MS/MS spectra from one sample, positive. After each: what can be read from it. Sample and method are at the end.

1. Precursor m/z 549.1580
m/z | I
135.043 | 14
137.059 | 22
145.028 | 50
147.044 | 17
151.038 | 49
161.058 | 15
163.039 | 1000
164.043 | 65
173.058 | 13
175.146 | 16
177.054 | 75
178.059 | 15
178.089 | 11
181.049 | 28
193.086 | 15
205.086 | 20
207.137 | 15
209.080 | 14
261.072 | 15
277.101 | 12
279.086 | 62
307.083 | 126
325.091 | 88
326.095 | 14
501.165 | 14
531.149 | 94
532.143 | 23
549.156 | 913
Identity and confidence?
Formula candidates: C25H26N4NaO9+ (score 0.11, explains 97%). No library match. Retention time: 3.5 min.

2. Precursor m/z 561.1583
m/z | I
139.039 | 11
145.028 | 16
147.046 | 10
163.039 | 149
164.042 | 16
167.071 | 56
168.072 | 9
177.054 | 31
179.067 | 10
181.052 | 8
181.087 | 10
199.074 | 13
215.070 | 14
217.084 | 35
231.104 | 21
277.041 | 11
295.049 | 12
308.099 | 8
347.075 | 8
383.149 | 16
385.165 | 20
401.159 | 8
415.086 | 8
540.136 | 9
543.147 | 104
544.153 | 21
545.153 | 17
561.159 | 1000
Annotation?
Best ion formula, uncertain: C25H30NaO13+. (p = 0.80). Retention time: 3.5 min.
Peak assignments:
139.039 = C7H7O3+
145.028 = C9H5O2+
163.039 = C9H7O3+
167.071 = C9H11O3+
177.054 = C10H9O3+
179.067 = C8H12NaO3+
199.074 = C13H11O2+
215.070 = C13H11O3+
217.084 = C11H14NaO3+
277.041 = C6H13O12+
347.075 = C17H15O8+
383.149 = C22H23O6+ (C3H7NaO7 lost)
385.165 = C22H25O6+ (C3H5NaO7 lost)
401.159 = C22H25O7+ (C3H5NaO6 lost)
543.147 = C25H28NaO12+ (H2O lost)
561.159 = precursor

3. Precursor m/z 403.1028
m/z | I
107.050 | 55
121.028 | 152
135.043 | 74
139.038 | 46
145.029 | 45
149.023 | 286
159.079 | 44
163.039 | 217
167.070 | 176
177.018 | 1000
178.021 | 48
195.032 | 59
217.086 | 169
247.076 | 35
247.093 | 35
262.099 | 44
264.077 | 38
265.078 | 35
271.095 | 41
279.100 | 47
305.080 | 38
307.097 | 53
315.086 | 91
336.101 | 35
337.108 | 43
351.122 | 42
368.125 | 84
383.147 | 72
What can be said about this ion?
Ion C20H19O9+, likely [M+H]+ of C20H18O9; structure open. (p = 0.80). Retention time: 3.6 min.
Peak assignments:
107.050 = C7H7O+
121.028 = C7H5O2+
135.043 = C8H7O2+
139.038 = C7H7O3+
145.029 = C9H5O2+
149.023 = C8H5O3+
159.079 = C11H11O+
163.039 = C9H7O3+
167.070 = C9H11O3+
177.018 = C9H5O4+
217.086 = C13H13O3+ (C7H6O6 lost)
271.095 = C16H15O4+ (C4H4O5 lost)
279.100 = C18H15O3+ (C2H4O6 lost)
307.097 = C19H15O4+ (CH4O5 lost)
315.086 = C17H15O6+ (C3H4O3 lost)

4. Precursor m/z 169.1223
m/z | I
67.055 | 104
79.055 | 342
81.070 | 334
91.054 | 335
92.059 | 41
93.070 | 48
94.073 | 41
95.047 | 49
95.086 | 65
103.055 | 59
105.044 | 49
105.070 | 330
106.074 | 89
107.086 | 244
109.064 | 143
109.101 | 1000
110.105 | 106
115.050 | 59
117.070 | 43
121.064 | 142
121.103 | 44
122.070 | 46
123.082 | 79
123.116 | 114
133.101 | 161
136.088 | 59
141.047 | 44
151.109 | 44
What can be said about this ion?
Ion C10H17O2+, likely [M+H]+ of C10H16O2; structure open. (p = 0.77). Retention time: 3.8 min.
Possible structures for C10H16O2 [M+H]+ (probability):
jasmolactone, CC=CCCC1CCCC(=O)O1 0.22
8-Methyloctahydrocoumarin, CC1CCCC2CCC(=O)OC12 0.06
Jasmine lactone, CCC=CCC1CCCC(=O)O1 0.05
not listed 0.67
Peak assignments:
81.070 = C6H9+ (C4H8O2 lost)
91.054 = C7H7+ (C3H10O2 lost)
93.070 = C7H9+ (C3H8O2 lost)
95.086 = C7H11+ (C3H6O2 lost)
105.070 = C8H9+ (C2H8O2 lost)
107.086 = C8H11+ (C2H6O2 lost)
109.064 = C7H9O+ (C3H8O lost)
109.101 = C8H13+ (C2H4O2 lost)
117.070 = C9H9+ (CH8O2 lost)
121.064 = C8H9O+ (C2H8O lost)
123.116 = C9H15+ (CH2O2 lost)
133.101 = C10H13+ (2 H2O lost)

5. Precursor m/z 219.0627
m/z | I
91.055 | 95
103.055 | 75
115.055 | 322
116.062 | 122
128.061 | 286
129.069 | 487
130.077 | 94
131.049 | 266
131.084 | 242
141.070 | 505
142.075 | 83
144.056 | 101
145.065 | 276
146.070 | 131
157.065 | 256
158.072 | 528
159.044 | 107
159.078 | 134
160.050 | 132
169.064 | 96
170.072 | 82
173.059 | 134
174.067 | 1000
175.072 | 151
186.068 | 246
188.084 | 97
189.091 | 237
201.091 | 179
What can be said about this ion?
Ion formula C10H12NaO4+; adduct and structure open. This ion alone may not settle the call. Some main peaks are unassigned, so the spectrum may be mixed. Retention time: 3.9 min.

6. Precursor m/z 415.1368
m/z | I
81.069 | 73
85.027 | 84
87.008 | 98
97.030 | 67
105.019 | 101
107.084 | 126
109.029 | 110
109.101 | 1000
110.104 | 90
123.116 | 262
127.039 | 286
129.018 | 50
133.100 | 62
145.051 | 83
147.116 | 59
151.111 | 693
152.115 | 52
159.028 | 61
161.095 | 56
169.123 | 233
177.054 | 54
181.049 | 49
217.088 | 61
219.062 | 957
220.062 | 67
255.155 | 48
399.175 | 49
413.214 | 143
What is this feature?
Best ion formula, uncertain: C20H24NaO8+. (p = 0.55). Retention time: 3.9 min.
Peak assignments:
87.008 = C3H3O3+
109.029 = C6H5O2+
109.101 = C8H13+
123.116 = C9H15+
127.039 = C6H7O3+
129.018 = C5H5O4+
133.100 = C10H13+
151.111 = C10H15O+
159.028 = C6H7O5+
177.054 = C10H9O3+
181.049 = C9H9O4+
219.062 = C10H12NaO4+ (C10H12O4 lost)

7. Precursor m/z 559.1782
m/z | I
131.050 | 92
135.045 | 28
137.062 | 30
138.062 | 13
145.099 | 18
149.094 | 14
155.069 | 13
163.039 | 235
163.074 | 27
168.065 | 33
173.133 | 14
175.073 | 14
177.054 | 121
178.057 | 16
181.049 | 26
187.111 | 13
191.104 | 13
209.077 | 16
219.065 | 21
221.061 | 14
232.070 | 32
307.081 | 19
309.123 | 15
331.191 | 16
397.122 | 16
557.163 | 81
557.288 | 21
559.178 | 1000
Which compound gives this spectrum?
Best ion formula, uncertain: C26H32NaO12+. (p = 0.82). Retention time: 4.0 min.
Peak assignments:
135.045 = C8H7O2+
149.094 = C8H14NaO+
155.069 = C6H12NaO3+
163.039 = C9H7O3+
173.133 = C13H17+
175.073 = C9H12NaO2+
177.054 = C10H9O3+
181.049 = C9H9O4+
187.111 = C13H15O+
191.104 = C10H16NaO2+
209.077 = C9H14NaO4+
219.065 = C12H11O4+
232.070 = C11H13NaO4+•
307.081 = C15H15O7+
331.191 = C20H27O4+
559.178 = precursor

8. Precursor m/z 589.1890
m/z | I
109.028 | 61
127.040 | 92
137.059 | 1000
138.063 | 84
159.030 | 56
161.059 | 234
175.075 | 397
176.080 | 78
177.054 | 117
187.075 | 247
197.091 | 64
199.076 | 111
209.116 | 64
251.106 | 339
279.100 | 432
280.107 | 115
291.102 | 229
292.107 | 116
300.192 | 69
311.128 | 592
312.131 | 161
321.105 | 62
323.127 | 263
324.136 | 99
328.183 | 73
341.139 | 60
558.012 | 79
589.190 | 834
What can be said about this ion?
Best ion formula, uncertain: C29H33O13+. (p = 0.54). Retention time: 4.0 min.
Peak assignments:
109.028 = C6H5O2+
127.040 = C6H7O3+
137.059 = C8H9O2+
161.059 = C10H9O2+
175.075 = C11H11O2+
177.054 = C10H9O3+
187.075 = C12H11O2+
199.076 = C13H11O2+
251.106 = C17H15O2+
279.100 = C18H15O3+
291.102 = C19H15O3+
311.128 = C19H19O4+
323.127 = C20H19O4+
589.190 = precursor

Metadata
Source given for the study: food metagenome
Acquired on: maXis
Study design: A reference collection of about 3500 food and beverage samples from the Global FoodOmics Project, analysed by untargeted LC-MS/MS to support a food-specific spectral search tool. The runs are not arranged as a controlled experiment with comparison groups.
Extract: ethanol
Method: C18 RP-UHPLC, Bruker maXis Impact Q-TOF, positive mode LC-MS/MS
Material: food and beverage
Data set: Global Foodomics dataset 3500
